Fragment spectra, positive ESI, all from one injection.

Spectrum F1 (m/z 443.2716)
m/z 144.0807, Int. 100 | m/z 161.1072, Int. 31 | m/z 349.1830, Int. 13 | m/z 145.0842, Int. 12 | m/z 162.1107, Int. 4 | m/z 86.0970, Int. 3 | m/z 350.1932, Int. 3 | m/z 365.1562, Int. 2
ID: Fragments with one fitting formula: 161.1072 C10H13N2+, 144.0807 C10H10N+. Eluted at 1.5 min.

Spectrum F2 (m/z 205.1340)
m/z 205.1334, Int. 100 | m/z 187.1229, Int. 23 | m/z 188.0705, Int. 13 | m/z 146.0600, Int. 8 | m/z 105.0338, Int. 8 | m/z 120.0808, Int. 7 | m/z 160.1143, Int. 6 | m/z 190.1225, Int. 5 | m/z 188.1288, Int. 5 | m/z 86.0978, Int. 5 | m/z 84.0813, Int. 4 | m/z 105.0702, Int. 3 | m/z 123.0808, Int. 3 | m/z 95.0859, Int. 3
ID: Ion formula probably C12H17N2O+. This scan alone may not settle the call. Eluted at 1.5 min.
Assigned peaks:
  205.1334 C12H17N2O+ (precursor)
  187.1229 C12H15N2+ (loss of H2O)
  146.0600 C9H8NO+ (loss of C3H9N)
  123.0808 C8H11O+ (loss of C4H6N2)
  120.0808 C8H10N+ (loss of C4H7NO)
  105.0702 C8H9+
  105.0338 C7H5O+
  95.0859 C7H11+
  84.0813 C5H10N+

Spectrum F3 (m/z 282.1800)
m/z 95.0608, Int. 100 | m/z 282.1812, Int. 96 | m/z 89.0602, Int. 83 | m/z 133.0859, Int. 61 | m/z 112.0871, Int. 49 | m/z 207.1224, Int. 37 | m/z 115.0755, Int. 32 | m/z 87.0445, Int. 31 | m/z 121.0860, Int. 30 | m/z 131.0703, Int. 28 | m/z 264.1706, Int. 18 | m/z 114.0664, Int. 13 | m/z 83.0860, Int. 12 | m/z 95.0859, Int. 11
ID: Mass differences fit H2O to 264.1706. Formula candidates: C14H24N3O3+ (88% of fragment height). Top candidate: [M+H]+ of C14H23N3O3. Assuming C14H24N3O3+: fragments: 264.1706 C14H22N3O2+, 131.0703 C6H11O3+, 115.0755 C6H11O2+, 114.0664 C4H8N3O+, 112.0871 C5H10N3+, 95.0859 C7H11+, 95.0608 C5H7N2+, 87.0445 C4H7O2+, 83.0860 C6H11+. Eluted at 1.9 min.

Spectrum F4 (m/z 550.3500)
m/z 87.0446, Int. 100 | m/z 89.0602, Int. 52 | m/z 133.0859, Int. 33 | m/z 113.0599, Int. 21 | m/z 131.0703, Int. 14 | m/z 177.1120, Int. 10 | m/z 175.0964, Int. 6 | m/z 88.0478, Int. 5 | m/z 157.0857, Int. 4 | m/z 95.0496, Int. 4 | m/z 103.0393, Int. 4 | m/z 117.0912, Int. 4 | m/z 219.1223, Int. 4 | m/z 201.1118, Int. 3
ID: Fragments with one fitting formula: 113.0599 C6H9O2+, 89.0602 C4H9O2+, 87.0446 C4H7O2+. Possible markers: 89.0602 (polyethylene glycol unit). Formula candidates: C27H53NO8P+ (88% of fragment height). Eluted at 2.3 min.

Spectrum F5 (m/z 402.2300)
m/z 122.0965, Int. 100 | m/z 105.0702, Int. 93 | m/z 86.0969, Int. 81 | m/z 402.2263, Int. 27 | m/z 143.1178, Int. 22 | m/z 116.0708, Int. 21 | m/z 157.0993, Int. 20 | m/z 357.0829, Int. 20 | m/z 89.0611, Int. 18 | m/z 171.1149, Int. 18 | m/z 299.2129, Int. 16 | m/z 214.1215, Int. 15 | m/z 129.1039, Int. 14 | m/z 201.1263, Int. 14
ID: Fragments with one fitting formula: 122.0965 C8H12N+, 116.0708 C5H10NO2+, 105.0702 C8H9+, 86.0969 C5H12N+. Possible markers: 86.0969 (leucine or isoleucine immonium). Eluted at 1.5 min.

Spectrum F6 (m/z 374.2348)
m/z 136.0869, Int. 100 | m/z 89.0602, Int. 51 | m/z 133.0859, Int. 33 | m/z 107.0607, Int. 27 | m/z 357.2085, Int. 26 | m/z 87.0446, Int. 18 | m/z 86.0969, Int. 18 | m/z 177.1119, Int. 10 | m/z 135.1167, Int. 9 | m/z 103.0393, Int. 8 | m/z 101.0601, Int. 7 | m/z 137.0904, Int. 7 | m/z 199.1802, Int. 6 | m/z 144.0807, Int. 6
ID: Mass differences fit NH3 to 357.2085. Fragments with one fitting formula: 144.0807 C10H10N+, 136.0869 C7H10N3+, 135.1167 C10H15+, 107.0607 C6H7N2+, 103.0393 C4H7O3+, 101.0601 C5H9O2+, 89.0602 C4H9O2+, 87.0446 C4H7O2+, 86.0969 C5H12N+. Possible markers: 89.0602 (polyethylene glycol unit), 86.0969 (leucine or isoleucine immonium). Eluted at 1.6 min.

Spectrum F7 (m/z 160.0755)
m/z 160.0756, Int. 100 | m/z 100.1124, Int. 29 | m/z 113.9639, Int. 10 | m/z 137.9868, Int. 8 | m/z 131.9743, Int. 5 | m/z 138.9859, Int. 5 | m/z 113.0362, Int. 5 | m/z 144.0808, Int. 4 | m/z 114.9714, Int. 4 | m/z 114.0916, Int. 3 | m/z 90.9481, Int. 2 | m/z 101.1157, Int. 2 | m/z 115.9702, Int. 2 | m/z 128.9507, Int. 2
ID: Ion formula probably C10H10NO+. This spectrum alone may not be enough to confirm it. Eluted at 1.7 min.

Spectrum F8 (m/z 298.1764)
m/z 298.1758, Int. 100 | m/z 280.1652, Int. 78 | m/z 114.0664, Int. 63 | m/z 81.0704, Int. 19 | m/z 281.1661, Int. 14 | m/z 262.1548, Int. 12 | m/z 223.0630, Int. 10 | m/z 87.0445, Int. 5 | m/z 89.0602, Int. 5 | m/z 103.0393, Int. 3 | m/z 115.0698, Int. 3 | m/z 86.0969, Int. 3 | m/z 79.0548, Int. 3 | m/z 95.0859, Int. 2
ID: Formula candidates: C14H24N3O4+ (79% of fragment height). Top candidate: [M+H]+ of C14H23N3O4. Assuming C14H24N3O4+: fragments: 280.1652 C14H22N3O3+, 262.1548 C14H20N3O2+, 114.0664 C4H8N3O+, 103.0393 C4H7O3+, 87.0445 C4H7O2+, 81.0704 C6H9+. Eluted at 2.1 min.

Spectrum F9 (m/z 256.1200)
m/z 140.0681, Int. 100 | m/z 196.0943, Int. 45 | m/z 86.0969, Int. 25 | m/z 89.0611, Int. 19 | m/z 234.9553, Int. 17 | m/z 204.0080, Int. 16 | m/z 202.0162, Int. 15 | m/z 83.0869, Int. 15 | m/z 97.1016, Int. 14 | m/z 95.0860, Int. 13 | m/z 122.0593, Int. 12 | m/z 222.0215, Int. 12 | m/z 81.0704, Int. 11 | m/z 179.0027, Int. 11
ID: Fragments with one fitting formula: 97.1016 C7H13+, 95.0860 C7H11+, 86.0969 C5H12N+, 81.0704 C6H9+. Possible markers: 86.0969 (leucine or isoleucine immonium). Eluted at 1.4 min.

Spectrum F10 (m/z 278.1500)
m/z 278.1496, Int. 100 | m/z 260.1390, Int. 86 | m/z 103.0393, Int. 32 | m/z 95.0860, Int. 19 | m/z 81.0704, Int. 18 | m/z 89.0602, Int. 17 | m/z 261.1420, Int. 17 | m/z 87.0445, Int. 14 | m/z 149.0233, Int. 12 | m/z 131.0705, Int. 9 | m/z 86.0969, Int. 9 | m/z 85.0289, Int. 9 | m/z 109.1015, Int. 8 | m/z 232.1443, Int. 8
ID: Ion formula probably C14H20N3O3+. Eluted at 1.9 min.
Assigned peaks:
  278.1496 C14H20N3O3+ (precursor)
  260.1390 C14H18N3O2+ (loss of H2O)
  232.1443 C13H18N3O+ (loss of CH2O2)
  149.0233 C8H5O3+
  131.0705 C6H11O3+
  109.1015 C8H13+
  103.0393 C4H7O3+
  95.0860 C7H11+
  87.0445 C4H7O2+
  86.0969 C5H12N+
  85.0289 C4H5O2+
  81.0704 C6H9+

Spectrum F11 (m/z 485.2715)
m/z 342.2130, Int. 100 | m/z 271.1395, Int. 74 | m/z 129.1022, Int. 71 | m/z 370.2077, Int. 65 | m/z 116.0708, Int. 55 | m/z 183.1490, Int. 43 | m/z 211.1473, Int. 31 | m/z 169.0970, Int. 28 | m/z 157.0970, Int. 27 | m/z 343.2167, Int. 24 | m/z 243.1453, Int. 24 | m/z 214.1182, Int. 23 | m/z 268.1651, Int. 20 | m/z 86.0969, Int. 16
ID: Fragments with one fitting formula: 116.0708 C5H10NO2+, 86.0969 C5H12N+. Possible markers: 86.0969 (leucine or isoleucine immonium). Eluted at 1.9 min.

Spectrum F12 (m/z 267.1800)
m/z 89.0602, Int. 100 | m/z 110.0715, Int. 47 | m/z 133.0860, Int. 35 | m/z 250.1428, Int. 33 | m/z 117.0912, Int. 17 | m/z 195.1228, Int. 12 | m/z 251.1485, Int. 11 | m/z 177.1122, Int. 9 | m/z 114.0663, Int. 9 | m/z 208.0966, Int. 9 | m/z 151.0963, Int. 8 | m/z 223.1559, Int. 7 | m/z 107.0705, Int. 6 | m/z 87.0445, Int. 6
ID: Ion formula probably C12H27O6+. Eluted at 2.1 min.
Assigned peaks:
  195.1228 C8H19O5+ (loss of C4H8O)
  177.1122 C8H17O4+ (loss of C4H10O2)
  151.0963 C6H15O4+
  117.0912 C6H13O2+
  107.0705 C4H11O3+
  89.0602 C4H9O2+
  87.0445 C4H7O2+

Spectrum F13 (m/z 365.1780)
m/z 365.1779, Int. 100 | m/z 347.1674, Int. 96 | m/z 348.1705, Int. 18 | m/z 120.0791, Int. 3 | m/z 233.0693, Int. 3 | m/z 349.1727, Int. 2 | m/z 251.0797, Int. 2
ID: Formula candidates: C20H29O4S+ (48% of fragment height). Eluted at 1.7 min.

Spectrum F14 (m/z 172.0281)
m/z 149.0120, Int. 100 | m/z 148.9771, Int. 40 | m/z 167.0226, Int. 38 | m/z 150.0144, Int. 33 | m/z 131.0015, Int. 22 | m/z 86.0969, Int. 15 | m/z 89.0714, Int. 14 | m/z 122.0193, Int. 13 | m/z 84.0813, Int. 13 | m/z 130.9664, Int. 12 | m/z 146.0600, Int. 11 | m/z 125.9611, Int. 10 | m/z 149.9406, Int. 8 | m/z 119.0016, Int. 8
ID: Unknown. Eluted at 1.4 min.

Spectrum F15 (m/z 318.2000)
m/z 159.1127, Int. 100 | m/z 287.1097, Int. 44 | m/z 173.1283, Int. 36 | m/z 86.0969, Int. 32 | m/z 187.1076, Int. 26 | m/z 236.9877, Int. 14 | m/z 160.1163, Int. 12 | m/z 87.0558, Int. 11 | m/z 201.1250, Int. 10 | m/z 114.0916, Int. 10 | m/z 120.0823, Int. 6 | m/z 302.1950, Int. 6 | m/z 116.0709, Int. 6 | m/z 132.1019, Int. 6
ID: Tentatively Ser-Val-Leu, CC(C)CC(NC(=O)C(NC(=O)C(N)CO)C(C)C)C(=O)O or a related isomer (C14H27N3O5, [M+H]+). Eluted at 1.8 min.
Structure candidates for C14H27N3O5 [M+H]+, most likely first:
  Ser-Val-Ile, CCC(C)C(NC(=O)C(NC(=O)C(N)CO)C(C)C)C(=O)O (0.20)
  Ser-Val-Leu, CC(C)CC(NC(=O)C(NC(=O)C(N)CO)C(C)C)C(=O)O (0.15)
  Ser-Leu-Val, CC(C)CC(NC(=O)C(N)CO)C(=O)NC(C(=O)O)C(C)C (0.07)
  something else (0.58)
Assigned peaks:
  187.1076 C8H15N2O3+
  173.1283 C8H17N2O2+
  159.1127 C7H15N2O2+
  132.1019 C6H14NO2+
  116.0709 C5H10NO2+
  114.0916 C6H12NO+
  87.0558 C3H7N2O+
  86.0969 C5H12N+

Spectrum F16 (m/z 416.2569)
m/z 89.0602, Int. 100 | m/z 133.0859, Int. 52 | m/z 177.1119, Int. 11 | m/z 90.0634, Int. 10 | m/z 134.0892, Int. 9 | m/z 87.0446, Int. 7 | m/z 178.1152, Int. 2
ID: Likely Nonaethylene glycol, OCCOCCOCCOCCOCCOCCOCCOCCOCCO (C18H38O10, [M+H]+). Likely class: Organooxygen compounds. The selected precursor is its M+1 isotope peak. Eluted at 2.1 min.

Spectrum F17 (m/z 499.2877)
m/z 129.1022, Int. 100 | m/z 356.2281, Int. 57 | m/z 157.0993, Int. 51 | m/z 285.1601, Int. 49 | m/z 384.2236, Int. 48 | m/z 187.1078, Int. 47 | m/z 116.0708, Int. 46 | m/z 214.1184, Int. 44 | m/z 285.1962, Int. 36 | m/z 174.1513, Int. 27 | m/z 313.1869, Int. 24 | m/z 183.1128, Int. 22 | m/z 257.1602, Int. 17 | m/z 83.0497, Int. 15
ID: Ion formula probably C22H39N6O7+. Eluted at 1.8 min.
Structure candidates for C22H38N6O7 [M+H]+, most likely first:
  CC(NC(=O)C(NC(=O)CNC(=O)C(NC(=O)CN)C(C)C)C(C)C)C(=O)N1CCCC1C(=O)O (0.22)
  something else (0.78)
Assigned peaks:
  384.2236 C17H30N5O5+
  356.2281 C16H30N5O4+
  313.1869 C14H25N4O4+
  285.1962 C18H25N2O+
  257.1602 C11H21N4O3+
  214.1184 C9H16N3O3+
  187.1078 C8H15N2O3+
  183.1128 C9H15N2O2+
  129.1022 C6H13N2O+
  116.0708 C5H10NO2+
  83.0497 C5H7O+

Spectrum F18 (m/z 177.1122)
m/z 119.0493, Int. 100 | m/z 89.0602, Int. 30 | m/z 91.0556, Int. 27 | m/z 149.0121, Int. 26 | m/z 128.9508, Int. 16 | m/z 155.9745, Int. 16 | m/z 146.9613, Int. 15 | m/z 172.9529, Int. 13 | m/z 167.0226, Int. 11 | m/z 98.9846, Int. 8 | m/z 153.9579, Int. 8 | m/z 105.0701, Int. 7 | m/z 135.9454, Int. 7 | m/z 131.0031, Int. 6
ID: C8H17O4+; most likely C8H16O4 as [M+H]+. No structure assigned. Much of the strong signal is not assigned to this ion. Eluted at 1.5 min.

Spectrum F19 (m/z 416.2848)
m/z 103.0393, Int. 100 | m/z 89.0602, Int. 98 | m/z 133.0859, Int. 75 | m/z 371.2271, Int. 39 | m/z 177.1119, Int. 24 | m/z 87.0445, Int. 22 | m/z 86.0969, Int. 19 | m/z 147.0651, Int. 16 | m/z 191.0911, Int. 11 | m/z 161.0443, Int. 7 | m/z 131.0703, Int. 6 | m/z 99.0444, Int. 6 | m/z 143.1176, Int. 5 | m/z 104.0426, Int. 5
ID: C18H42NO9+; most likely C18H38O9 as [M+NH4]+. No structure assigned. Likely class: Organooxygen compounds. Eluted at 2.0 min.
Assigned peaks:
  371.2271 C16H35O9+ (loss of C2H7N)
  191.0911 C8H15O5+
  177.1119 C8H17O4+
  161.0443 C6H9O5+
  147.0651 C6H11O4+
  131.0703 C6H11O3+
  103.0393 C4H7O3+
  99.0444 C5H7O2+
  89.0602 C4H9O2+
  87.0445 C4H7O2+

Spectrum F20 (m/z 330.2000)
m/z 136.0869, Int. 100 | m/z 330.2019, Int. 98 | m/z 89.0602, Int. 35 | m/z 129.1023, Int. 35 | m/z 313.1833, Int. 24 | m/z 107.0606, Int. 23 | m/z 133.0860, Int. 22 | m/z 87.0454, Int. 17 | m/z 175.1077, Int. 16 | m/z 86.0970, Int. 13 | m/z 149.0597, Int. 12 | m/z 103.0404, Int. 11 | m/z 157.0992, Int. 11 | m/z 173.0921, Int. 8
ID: Fragments with one fitting formula: 136.0869 C7H10N3+, 107.0606 C6H7N2+, 89.0602 C4H9O2+, 86.0970 C5H12N+. Possible markers: 89.0602 (polyethylene glycol unit). Eluted at 1.3 min.

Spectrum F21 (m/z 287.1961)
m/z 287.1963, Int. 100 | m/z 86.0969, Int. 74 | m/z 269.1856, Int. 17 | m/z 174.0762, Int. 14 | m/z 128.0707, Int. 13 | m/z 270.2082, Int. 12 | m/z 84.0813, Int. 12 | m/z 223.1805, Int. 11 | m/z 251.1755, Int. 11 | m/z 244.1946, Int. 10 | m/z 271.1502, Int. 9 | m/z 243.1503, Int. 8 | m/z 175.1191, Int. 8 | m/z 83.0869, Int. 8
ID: C14H27N2O4+; most likely C14H26N2O4 as [M+H]+. No structure assigned. Eluted at 2.3 min.
Assigned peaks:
  287.1963 C14H27N2O4+ (precursor)
  269.1856 C14H25N2O3+ (loss of H2O)
  251.1755 C14H23N2O2+ (loss of 2 H2O)
  223.1805 C13H23N2O+ (loss of CH2O2 + H2O)
  174.0762 C7H12NO4+
  128.0707 C6H10NO2+
  86.0969 C5H12N+
  84.0813 C5H10N+

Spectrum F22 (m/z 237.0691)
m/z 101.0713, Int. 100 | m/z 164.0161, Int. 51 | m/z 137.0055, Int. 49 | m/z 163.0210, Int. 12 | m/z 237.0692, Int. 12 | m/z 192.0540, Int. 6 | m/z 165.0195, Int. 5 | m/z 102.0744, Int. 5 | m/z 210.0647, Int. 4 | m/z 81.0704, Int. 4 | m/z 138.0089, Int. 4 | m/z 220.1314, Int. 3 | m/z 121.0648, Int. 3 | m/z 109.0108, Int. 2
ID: C11H13N2O2S+; most likely C11H12N2O2S as [M+H]+. No structure assigned. Eluted at 2.3 min.
Assigned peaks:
  237.0692 C11H13N2O2S+ (precursor)
  164.0161 C8H6NOS+ (loss of C3H7NO)
  163.0210 C9H7OS+ (loss of C2H6N2O)
  137.0055 C7H5OS+
  101.0713 C4H9N2O+
  81.0704 C6H9+

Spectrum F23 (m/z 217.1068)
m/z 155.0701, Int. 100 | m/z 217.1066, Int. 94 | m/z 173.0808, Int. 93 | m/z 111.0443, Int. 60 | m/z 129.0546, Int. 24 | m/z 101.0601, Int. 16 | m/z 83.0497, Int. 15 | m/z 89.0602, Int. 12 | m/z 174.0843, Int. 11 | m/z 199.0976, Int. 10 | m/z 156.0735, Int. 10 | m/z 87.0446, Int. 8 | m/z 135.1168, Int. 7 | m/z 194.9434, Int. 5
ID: [M+H]+ of C10H16O5; best candidate, uncertain: Lactone G (AA-DEG), O=C1CCCCC(=O)OCCOCCO1. Eluted at 2.3 min.
Structure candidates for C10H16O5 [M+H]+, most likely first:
  Lactone G (AA-DEG), O=C1CCCCC(=O)OCCOCCO1 (0.62)
  something else (0.38)
Assigned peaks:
  217.1066 C10H17O5+ (precursor)
  199.0976 C10H15O4+ (loss of H2O)
  173.0808 C8H13O4+ (loss of C2H4O)
  155.0701 C8H11O3+ (loss of C2H6O2)
  129.0546 C6H9O3+ (loss of C4H8O2)
  111.0443 C6H7O2+
  101.0601 C5H9O2+
  89.0602 C4H9O2+
  87.0446 C4H7O2+
  83.0497 C5H7O+

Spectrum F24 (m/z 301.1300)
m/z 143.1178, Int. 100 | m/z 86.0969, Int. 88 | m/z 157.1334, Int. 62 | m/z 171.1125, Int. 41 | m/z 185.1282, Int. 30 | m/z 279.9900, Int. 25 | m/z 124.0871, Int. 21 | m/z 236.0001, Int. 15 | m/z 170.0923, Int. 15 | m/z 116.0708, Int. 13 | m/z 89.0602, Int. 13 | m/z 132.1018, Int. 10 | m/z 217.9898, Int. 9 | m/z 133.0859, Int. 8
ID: Fragments with one fitting formula: 124.0871 C6H10N3+, 116.0708 C5H10NO2+, 89.0602 C4H9O2+, 86.0969 C5H12N+. Possible markers: 86.0969 (leucine or isoleucine immonium). Eluted at 1.8 min.

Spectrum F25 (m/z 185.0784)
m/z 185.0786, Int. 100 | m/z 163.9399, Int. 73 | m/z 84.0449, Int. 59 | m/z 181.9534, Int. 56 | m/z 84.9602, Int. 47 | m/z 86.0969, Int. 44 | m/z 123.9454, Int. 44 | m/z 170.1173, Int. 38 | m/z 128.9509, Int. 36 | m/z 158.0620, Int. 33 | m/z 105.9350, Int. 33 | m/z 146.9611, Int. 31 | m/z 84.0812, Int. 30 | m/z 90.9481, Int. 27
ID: Unassigned. Eluted at 1.4 min.

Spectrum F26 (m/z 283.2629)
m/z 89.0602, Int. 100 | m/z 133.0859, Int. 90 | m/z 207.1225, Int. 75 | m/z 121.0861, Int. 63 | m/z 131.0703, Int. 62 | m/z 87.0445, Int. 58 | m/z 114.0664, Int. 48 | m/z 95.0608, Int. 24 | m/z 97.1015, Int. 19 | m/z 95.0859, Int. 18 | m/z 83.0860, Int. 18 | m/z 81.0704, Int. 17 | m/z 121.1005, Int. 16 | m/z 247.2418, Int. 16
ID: The ion is C18H35O2+. Eluted at 1.9 min.

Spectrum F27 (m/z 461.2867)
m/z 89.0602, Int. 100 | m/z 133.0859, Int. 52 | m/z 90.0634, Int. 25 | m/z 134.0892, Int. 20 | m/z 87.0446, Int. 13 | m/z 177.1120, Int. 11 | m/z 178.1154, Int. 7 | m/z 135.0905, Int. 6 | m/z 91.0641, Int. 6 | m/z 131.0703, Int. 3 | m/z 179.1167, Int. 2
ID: Ion formula probably C25H42NaO6+. This spectrum alone may not be enough to confirm it. Eluted at 2.2 min.
Assigned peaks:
  87.0446 C4H7O2+

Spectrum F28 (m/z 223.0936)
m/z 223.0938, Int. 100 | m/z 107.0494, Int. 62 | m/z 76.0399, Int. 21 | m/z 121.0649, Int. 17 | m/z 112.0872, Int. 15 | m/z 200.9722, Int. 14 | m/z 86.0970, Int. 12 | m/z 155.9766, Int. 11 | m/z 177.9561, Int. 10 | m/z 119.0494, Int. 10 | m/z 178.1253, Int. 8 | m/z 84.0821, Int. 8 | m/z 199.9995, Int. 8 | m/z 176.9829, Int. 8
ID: Fragments with one fitting formula: 112.0872 C5H10N3+, 76.0399 C2H6NO2+. Formula candidates: C8H11N6O2+ (40% of fragment height). Eluted at 1.4 min.

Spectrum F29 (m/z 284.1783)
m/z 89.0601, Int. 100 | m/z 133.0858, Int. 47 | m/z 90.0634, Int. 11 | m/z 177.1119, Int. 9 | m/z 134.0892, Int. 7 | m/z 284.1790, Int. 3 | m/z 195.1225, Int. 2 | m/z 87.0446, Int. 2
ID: [M+H]+ of C12H26O7; best candidate, uncertain: Hexaethylene glycol, OCCOCCOCCOCCOCCOCCO. The selected precursor is its M+1 isotope peak. Eluted at 1.5 min.

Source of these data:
Species: Homo sapiens
MS platform: Q Exactive
Preparation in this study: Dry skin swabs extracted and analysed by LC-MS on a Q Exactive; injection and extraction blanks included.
Time: 12 days since placement
Material: skin swab, left hip (dry swab)
Clinical group: post rupture
Title: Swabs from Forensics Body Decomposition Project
Tags: Corpse, Swab, Decomposition
Accession: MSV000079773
